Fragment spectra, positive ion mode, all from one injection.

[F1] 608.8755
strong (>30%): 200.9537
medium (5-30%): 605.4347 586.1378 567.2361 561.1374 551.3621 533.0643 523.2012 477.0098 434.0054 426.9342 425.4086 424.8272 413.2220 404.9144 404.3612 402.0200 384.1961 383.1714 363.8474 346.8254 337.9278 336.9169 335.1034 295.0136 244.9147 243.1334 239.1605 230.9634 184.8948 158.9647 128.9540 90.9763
Reads as inorganic or metal-containing ion. This scan alone may not settle the call. (p = 0.76). Retention time: 370 s.

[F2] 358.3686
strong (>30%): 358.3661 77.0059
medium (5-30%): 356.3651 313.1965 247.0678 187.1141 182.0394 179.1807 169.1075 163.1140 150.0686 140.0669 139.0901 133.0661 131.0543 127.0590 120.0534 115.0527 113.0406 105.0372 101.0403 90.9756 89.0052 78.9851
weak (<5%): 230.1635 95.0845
Best ion formula, uncertain: C22H48NO2+. Retention time: 374 s.

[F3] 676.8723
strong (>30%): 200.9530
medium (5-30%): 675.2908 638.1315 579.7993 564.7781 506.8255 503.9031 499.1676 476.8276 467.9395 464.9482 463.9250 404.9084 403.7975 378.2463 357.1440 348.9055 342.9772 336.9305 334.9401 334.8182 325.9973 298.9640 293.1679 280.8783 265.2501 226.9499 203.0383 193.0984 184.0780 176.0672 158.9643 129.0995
Reads as inorganic or metal-containing ion. (p = 0.65). Retention time: 376 s.

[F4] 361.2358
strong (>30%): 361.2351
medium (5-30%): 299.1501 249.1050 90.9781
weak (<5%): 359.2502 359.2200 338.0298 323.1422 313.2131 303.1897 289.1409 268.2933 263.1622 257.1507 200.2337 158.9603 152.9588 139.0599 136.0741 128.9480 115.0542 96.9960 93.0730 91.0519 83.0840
Best ion formula, uncertain: C20H34NaO4+. This scan alone may not settle the call. Retention time: 383 s.

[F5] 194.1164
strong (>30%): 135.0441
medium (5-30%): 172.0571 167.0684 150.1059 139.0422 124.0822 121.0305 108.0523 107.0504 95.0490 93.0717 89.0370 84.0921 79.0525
The ion is C11H16NO2+. This scan alone may not settle the call. (p = 0.95). Retention time: 336 s.
Fragment ions: 95.0490 C6H7O+ (loss of C5H9NO); 135.0441 C8H7O2+ (loss of C3H9N)

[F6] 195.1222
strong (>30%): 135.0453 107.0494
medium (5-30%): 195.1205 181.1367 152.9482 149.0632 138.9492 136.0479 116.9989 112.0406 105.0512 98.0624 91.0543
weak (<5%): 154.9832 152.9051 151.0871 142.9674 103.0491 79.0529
Best ion formula, uncertain: C11H16NO2+. The selected precursor is its M+1 isotope peak. Retention time: 307 s.

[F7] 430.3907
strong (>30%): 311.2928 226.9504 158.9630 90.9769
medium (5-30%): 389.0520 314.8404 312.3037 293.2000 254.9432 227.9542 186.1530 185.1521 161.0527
The ion is C25H52NO4+. This scan alone may not settle the call. Some main peaks are unassigned, so the spectrum may be mixed. Retention time: 381 s.

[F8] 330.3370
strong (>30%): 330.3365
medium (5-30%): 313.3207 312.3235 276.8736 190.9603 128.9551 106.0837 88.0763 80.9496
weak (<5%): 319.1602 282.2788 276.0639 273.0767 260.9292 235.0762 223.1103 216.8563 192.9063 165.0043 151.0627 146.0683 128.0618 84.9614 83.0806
Best ion formula, uncertain: C20H44NO2+. Retention time: 345 s.

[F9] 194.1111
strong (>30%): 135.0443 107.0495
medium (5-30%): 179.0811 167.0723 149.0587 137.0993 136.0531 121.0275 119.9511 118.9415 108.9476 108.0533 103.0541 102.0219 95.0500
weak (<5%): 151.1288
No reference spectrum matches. No confident formula. Retention time: 334 s.

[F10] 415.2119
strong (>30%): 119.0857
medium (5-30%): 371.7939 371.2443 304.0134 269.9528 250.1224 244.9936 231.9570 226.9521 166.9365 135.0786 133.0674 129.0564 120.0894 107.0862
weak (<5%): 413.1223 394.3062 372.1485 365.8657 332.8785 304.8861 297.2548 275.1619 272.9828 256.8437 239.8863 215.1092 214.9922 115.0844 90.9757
C24H31O6+; most likely C24H30O6 as [M+H]+. No structure assigned. (p = 0.75). Retention time: 330 s.
Fragment ions: 107.0862 C8H11+; 119.0857 C9H11+

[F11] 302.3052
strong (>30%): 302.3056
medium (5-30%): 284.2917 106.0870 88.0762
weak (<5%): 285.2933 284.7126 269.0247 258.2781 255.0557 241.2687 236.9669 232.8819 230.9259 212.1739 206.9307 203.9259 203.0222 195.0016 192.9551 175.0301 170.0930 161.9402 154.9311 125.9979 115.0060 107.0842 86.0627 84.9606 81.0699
The ion is C18H40NO2+. (p = 0.99). Retention time: 304 s.
Fragment ions: 81.0699 C6H9+; 88.0762 C4H10NO+; 106.0870 C4H12NO2+; 258.2781 C16H36NO+ (loss of C2H4O); 302.3056 C18H40NO2+ precursor
Candidates, with the chance of each: stearic acid, CCCCCCCCCCCCCCCCCC(=O)O as [M+NH4]+ 30%; 2,2'-(Tetradecylimino)diethanol, CCCCCCCCCCCCCCN(CCO)CCO as [M+H]+ 6%; something else 64%

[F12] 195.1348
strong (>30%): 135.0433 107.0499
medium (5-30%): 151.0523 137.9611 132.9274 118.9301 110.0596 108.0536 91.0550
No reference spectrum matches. No confident formula. Retention time: 278 s.

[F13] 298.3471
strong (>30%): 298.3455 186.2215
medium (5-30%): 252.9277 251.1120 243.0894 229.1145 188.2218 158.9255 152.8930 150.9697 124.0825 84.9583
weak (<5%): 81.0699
Best ion formula, uncertain: C20H44N+. Retention time: 348 s.

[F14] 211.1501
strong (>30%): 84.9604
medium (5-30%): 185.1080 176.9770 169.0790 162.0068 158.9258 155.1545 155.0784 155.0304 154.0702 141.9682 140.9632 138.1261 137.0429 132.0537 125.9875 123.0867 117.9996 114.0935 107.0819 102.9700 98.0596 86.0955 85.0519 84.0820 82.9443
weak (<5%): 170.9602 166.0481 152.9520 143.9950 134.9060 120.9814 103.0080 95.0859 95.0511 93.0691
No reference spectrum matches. No confident formula. By mass alone: 86.0955 C5H12N+. Possible markers: 86.0955 (leucine or isoleucine immonium). Retention time: 336 s.

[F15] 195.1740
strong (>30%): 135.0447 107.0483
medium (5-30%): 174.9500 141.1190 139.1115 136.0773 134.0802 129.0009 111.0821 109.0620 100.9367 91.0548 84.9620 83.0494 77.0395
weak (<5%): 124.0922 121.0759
C13H23O+; most likely C13H22O as [M+H]+. No structure assigned. Retention time: 368 s.

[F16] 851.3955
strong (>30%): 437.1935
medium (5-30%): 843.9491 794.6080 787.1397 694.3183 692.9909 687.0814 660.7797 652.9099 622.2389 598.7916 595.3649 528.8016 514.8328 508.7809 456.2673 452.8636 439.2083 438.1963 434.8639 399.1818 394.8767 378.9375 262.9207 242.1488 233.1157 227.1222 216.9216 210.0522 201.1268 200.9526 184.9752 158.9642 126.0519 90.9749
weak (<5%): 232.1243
Best ion formula, uncertain: C48H60NaO12+. This scan alone may not settle the call. (p = 0.71). Retention time: 330 s.
Fragment ions: 201.1268 C14H17O+; 233.1157 C12H18NaO3+; 399.1818 C23H27O6+; 439.2083 C24H32NaO6+

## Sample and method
MS platform: maXis
Study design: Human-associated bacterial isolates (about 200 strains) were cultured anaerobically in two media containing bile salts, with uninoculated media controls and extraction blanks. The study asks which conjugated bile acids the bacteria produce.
Run type: blank
Method: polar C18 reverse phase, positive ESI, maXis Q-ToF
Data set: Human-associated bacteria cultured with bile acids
